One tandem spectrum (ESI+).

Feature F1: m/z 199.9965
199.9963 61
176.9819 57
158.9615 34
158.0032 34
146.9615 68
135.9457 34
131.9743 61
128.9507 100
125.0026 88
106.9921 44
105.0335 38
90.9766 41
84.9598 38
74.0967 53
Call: Likely inorganic or metal-containing ion. (p = 0.80). It comes off at 2.3 min.

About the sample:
Mass spectrometer: Q Exactive
Study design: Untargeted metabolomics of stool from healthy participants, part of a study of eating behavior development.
Method: C18 RP-UHPLC, Q Exactive, positive mode
Run type: blank
Title: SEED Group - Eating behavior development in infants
Tags: Metabolomics
Accession: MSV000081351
